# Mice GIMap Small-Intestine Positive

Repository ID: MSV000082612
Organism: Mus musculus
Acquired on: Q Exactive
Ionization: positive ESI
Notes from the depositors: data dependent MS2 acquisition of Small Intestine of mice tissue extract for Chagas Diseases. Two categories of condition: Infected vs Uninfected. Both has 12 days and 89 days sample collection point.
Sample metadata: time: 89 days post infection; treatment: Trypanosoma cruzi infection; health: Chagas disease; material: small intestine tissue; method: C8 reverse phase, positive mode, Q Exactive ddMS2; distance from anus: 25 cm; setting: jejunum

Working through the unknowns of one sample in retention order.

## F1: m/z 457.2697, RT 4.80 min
strong (>30%): 457.2719 [C22H43NaO6P+ (precursor)]
medium (5-30%): 112.9996 169.0262
weak (<5%): 86.9798 191.0088 [C4H9NaO5P+] 217.0530 289.2523 [C20H33O+ loss of C2H10NaO5P] 412.7010
Likely formula C22H43O6P ([M+Na]+, ion C22H43NaO6P+). This ion alone may not settle the call. Confidence 0.83.

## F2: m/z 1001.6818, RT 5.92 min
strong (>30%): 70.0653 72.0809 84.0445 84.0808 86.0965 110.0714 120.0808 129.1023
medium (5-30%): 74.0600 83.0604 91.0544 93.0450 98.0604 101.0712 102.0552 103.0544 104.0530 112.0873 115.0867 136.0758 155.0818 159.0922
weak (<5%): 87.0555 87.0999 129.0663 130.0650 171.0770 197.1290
Low-mass fragments fit 159.0922 C10H11N2+, 155.0818 C7H11N2O2+, 136.0758 C8H10NO+, 129.1023 C6H13N2O+, 120.0808 C8H10N+, 115.0867 C5H11N2O+, 112.0873 C5H10N3+, 110.0714 C5H8N3+, 103.0544 C8H7+, 102.0552 C4H8NO2+, 101.0712 C4H9N2O+, 98.0604 C5H8NO+, 93.0450 C5H5N2+, 91.0544 C7H7+, 86.0965 C5H12N+, 84.0808 C5H10N+, 84.0445 C4H6NO+, 83.0604 C4H7N2+, 74.0600 C3H8NO+, 72.0809 C4H10N+, 70.0653 C4H8N+. Often a marker: 136.0758 (tyrosine immonium), 120.0808 (phenylalanine immonium), 110.0714 (histidine immonium); isomers are possible.

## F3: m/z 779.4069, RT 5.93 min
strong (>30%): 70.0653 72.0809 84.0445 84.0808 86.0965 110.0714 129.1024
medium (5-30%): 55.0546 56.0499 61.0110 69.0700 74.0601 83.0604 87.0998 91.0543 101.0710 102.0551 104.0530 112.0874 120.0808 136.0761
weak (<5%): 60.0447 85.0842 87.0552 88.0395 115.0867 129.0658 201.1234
Low-mass fragments fit 136.0761 C8H10NO+, 129.1024 C6H13N2O+, 120.0808 C8H10N+, 110.0714 C5H8N3+, 102.0551 C4H8NO2+, 101.0710 C4H9N2O+, 91.0543 C7H7+, 86.0965 C5H12N+, 84.0808 C5H10N+, 84.0445 C4H6NO+, 83.0604 C4H7N2+, 74.0601 C3H8NO+, 72.0809 C4H10N+, 70.0653 C4H8N+, 69.0700 C5H9+, 56.0499 C3H6N+, 55.0546 C4H7+. Often a marker: 136.0761 (tyrosine immonium), 120.0808 (phenylalanine immonium), 110.0714 (histidine immonium); isomers are possible.

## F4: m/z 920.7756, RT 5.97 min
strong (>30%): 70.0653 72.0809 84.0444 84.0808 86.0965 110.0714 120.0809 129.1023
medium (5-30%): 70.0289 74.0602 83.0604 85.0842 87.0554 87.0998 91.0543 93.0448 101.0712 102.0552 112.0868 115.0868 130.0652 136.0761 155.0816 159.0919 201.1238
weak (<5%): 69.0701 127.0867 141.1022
Low-mass fragments fit 159.0919 C10H11N2+, 155.0816 C7H11N2O2+, 136.0761 C8H10NO+, 130.0652 C9H8N+, 129.1023 C6H13N2O+, 120.0809 C8H10N+, 115.0868 C5H11N2O+, 112.0868 C5H10N3+, 110.0714 C5H8N3+, 102.0552 C4H8NO2+, 101.0712 C4H9N2O+, 93.0448 C5H5N2+, 91.0543 C7H7+, 87.0554 C3H7N2O+, 86.0965 C5H12N+, 84.0808 C5H10N+, 84.0444 C4H6NO+, 83.0604 C4H7N2+, 74.0602 C3H8NO+, 72.0809 C4H10N+, 70.0653 C4H8N+, 70.0289 C3H4NO+. Often a marker: 136.0761 (tyrosine immonium), 120.0809 (phenylalanine immonium), 110.0714 (histidine immonium); isomers are possible.

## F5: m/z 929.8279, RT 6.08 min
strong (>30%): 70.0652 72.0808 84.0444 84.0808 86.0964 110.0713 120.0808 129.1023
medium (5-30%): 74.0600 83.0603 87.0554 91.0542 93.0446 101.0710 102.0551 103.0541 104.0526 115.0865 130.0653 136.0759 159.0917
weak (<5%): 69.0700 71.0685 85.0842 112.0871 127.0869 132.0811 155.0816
Low-mass fragments fit 159.0917 C10H11N2+, 136.0759 C8H10NO+, 130.0653 C9H8N+, 129.1023 C6H13N2O+, 120.0808 C8H10N+, 115.0865 C5H11N2O+, 110.0713 C5H8N3+, 103.0541 C8H7+, 102.0551 C4H8NO2+, 101.0710 C4H9N2O+, 93.0446 C5H5N2+, 91.0542 C7H7+, 87.0554 C3H7N2O+, 86.0964 C5H12N+, 84.0808 C5H10N+, 84.0444 C4H6NO+, 83.0603 C4H7N2+, 74.0600 C3H8NO+, 72.0808 C4H10N+, 70.0652 C4H8N+. Often a marker: 136.0759 (tyrosine immonium), 120.0808 (phenylalanine immonium), 110.0713 (histidine immonium); isomers are possible.

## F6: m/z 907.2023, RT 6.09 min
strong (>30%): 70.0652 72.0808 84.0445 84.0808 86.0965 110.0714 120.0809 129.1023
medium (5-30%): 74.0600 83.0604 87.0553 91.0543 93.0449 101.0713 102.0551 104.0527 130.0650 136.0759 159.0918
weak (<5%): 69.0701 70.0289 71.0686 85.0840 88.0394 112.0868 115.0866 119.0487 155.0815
Low-mass fragments fit 159.0918 C10H11N2+, 136.0759 C8H10NO+, 130.0650 C9H8N+, 129.1023 C6H13N2O+, 120.0809 C8H10N+, 110.0714 C5H8N3+, 102.0551 C4H8NO2+, 101.0713 C4H9N2O+, 93.0449 C5H5N2+, 91.0543 C7H7+, 87.0553 C3H7N2O+, 86.0965 C5H12N+, 84.0808 C5H10N+, 84.0445 C4H6NO+, 83.0604 C4H7N2+, 74.0600 C3H8NO+, 72.0808 C4H10N+, 70.0652 C4H8N+. Often a marker: 136.0759 (tyrosine immonium), 120.0809 (phenylalanine immonium), 110.0714 (histidine immonium); isomers are possible.

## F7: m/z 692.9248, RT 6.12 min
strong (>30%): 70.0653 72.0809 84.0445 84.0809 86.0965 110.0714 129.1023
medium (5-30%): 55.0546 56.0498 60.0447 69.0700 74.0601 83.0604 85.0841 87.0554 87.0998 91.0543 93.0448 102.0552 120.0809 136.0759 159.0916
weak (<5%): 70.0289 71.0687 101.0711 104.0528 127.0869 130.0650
Low-mass fragments fit 159.0916 C10H11N2+, 136.0759 C8H10NO+, 129.1023 C6H13N2O+, 120.0809 C8H10N+, 110.0714 C5H8N3+, 102.0552 C4H8NO2+, 93.0448 C5H5N2+, 91.0543 C7H7+, 87.0554 C3H7N2O+, 86.0965 C5H12N+, 84.0809 C5H10N+, 84.0445 C4H6NO+, 83.0604 C4H7N2+, 74.0601 C3H8NO+, 72.0809 C4H10N+, 70.0653 C4H8N+, 69.0700 C5H9+, 60.0447 C2H6NO+, 56.0498 C3H6N+, 55.0546 C4H7+. Often a marker: 136.0759 (tyrosine immonium), 120.0809 (phenylalanine immonium), 110.0714 (histidine immonium); isomers are possible.

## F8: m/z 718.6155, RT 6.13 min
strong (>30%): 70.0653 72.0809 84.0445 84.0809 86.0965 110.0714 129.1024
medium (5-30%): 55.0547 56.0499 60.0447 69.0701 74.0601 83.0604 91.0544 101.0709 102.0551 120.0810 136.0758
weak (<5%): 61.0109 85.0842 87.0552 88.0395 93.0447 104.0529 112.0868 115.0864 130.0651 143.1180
Low-mass fragments fit 136.0758 C8H10NO+, 129.1024 C6H13N2O+, 120.0810 C8H10N+, 110.0714 C5H8N3+, 102.0551 C4H8NO2+, 101.0709 C4H9N2O+, 91.0544 C7H7+, 86.0965 C5H12N+, 84.0809 C5H10N+, 84.0445 C4H6NO+, 83.0604 C4H7N2+, 74.0601 C3H8NO+, 72.0809 C4H10N+, 70.0653 C4H8N+, 69.0701 C5H9+, 60.0447 C2H6NO+, 56.0499 C3H6N+, 55.0547 C4H7+. Often a marker: 136.0758 (tyrosine immonium), 120.0810 (phenylalanine immonium), 110.0714 (histidine immonium); isomers are possible.

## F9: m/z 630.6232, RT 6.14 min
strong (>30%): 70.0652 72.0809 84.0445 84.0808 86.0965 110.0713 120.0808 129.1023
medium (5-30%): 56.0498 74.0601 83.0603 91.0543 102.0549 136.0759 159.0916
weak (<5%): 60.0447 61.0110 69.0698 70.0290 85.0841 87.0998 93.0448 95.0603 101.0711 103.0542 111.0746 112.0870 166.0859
Low-mass fragments fit 159.0916 C10H11N2+, 136.0759 C8H10NO+, 129.1023 C6H13N2O+, 120.0808 C8H10N+, 110.0713 C5H8N3+, 102.0549 C4H8NO2+, 91.0543 C7H7+, 86.0965 C5H12N+, 84.0808 C5H10N+, 84.0445 C4H6NO+, 83.0603 C4H7N2+, 74.0601 C3H8NO+, 72.0809 C4H10N+, 70.0652 C4H8N+, 56.0498 C3H6N+. Often a marker: 120.0808 (phenylalanine immonium), 110.0713 (histidine immonium), 86.0965 (leucine or isoleucine immonium); isomers are possible.

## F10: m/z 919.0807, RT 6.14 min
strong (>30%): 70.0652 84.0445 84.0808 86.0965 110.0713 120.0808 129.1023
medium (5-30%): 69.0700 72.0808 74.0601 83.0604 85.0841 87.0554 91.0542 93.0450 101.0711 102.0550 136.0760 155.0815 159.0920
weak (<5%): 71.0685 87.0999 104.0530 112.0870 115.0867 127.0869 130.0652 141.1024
Low-mass fragments fit 159.0920 C10H11N2+, 155.0815 C7H11N2O2+, 136.0760 C8H10NO+, 129.1023 C6H13N2O+, 120.0808 C8H10N+, 110.0713 C5H8N3+, 102.0550 C4H8NO2+, 101.0711 C4H9N2O+, 93.0450 C5H5N2+, 91.0542 C7H7+, 87.0554 C3H7N2O+, 86.0965 C5H12N+, 84.0808 C5H10N+, 84.0445 C4H6NO+, 83.0604 C4H7N2+, 74.0601 C3H8NO+, 72.0808 C4H10N+, 70.0652 C4H8N+, 69.0700 C5H9+. Often a marker: 136.0760 (tyrosine immonium), 120.0808 (phenylalanine immonium), 110.0713 (histidine immonium); isomers are possible.

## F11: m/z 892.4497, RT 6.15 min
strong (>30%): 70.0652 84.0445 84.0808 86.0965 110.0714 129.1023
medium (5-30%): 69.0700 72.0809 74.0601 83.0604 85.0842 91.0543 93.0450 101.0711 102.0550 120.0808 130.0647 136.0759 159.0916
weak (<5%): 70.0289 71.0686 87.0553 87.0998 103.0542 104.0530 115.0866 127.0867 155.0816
Low-mass fragments fit 159.0916 C10H11N2+, 136.0759 C8H10NO+, 130.0647 C9H8N+, 129.1023 C6H13N2O+, 120.0808 C8H10N+, 110.0714 C5H8N3+, 102.0550 C4H8NO2+, 101.0711 C4H9N2O+, 93.0450 C5H5N2+, 91.0543 C7H7+, 86.0965 C5H12N+, 84.0808 C5H10N+, 84.0445 C4H6NO+, 83.0604 C4H7N2+, 74.0601 C3H8NO+, 72.0809 C4H10N+, 70.0652 C4H8N+, 69.0700 C5H9+. Often a marker: 136.0759 (tyrosine immonium), 120.0808 (phenylalanine immonium), 110.0714 (histidine immonium); isomers are possible.

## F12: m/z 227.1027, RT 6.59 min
strong (>30%): 67.0545 [C5H7+ loss of C5H8N2O4] 69.0701 [C5H9+ loss of C5H6N2O4] 70.0652 [C4H8N+ loss of C6H7NO4] 81.0699 [C6H9+ loss of C4H6N2O4] 84.0444 [C4H6NO+ loss of C6H9NO3] 86.0965 [C5H12N+ loss of C5H3NO4] 113.9640 114.0663 142.9821 154.9812
medium (5-30%): 55.0546 [C4H7+ loss of C6H8N2O4] 57.0703 [C4H9+ loss of C6H6N2O4] 72.0808 [C4H10N+ loss of C6H5NO4] 72.9372 79.0543 [C6H7+ loss of C4H8N2O4] 83.0856 [C6H11+ loss of C4H4N2O4] 84.0809 [C5H10N+ loss of C5H5NO4] 93.0702 [C7H9+ loss of C3H6N2O4] 95.0855 [C7H11+ loss of C3H4N2O4] 107.0856 [C8H11+ loss of C2H4N2O4] 109.1013 [C8H13+ loss of C2H2N2O4] 121.1013 [C9H13+ loss of CH2N2O4] 131.9741 135.1166 172.9913 199.0089 209.0924 [C10H13N2O3+ loss of H2O] 227.1024 [C10H15N2O4+ (precursor)]
Best ion formula, uncertain: C10H15N2O4+. Confidence 0.69.

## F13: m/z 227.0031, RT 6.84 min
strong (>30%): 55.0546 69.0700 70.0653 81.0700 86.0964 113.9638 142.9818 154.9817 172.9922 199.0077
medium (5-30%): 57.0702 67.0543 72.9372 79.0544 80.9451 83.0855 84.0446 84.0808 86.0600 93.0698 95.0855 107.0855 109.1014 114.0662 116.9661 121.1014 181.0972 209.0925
Precursor loses CO to 199.0077, C6H10O4 to 80.9451.

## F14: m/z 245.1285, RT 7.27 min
strong (>30%): 70.0652 [C4H8N+ loss of C10H9NO2] 72.0809 [C4H10N+ loss of C10H7NO2] 81.0698 [C6H9+ loss of C8H8N2O2] 86.0964 [C5H12N+ loss of C9H5NO2] 98.0601 [C5H8NO+ loss of C9H9NO] 105.0699 [C8H9+ loss of C6H8N2O2] 113.0347 [C4H5N2O2+ loss of C10H12] 120.0810 [C8H10N+ loss of C6H7NO2] 164.9848 170.9143 188.9250 245.1288 [C14H17N2O2+ (precursor)]
medium (5-30%): 55.0546 [C4H7+ loss of C10H10N2O2] 67.0543 [C5H7+ loss of C9H10N2O2] 69.0701 [C5H9+ loss of C9H8N2O2] 79.0543 [C6H7+ loss of C8H10N2O2] 91.0544 [C7H7+ loss of C7H10N2O2] 93.0700 [C7H9+ loss of C7H8N2O2] 95.0857 [C7H11+ loss of C7H6N2O2] 107.0855 [C8H11+ loss of C6H6N2O2] 119.0856 [C9H11+ loss of C5H6N2O2] 121.1011 [C9H13+ loss of C5H4N2O2] 133.1014 [C10H13+ loss of C4H4N2O2] 154.0737 [C7H10N2O2+•] 185.0965 [C13H13O+ loss of CH4N2O] 188.8959 196.9304 216.8907
[M+H]+ of C14H16N2O2; probably cyclo(L-Phe-D-Pro), O=C1NC(Cc2ccccc2)C(=O)N2CCCC12 or a near isomer. Confidence 0.81.
Possible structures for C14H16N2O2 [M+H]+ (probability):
cyclo(L-Phe-D-Pro), O=C1NC(Cc2ccccc2)C(=O)N2CCCC12 (81%)
not listed (19%)
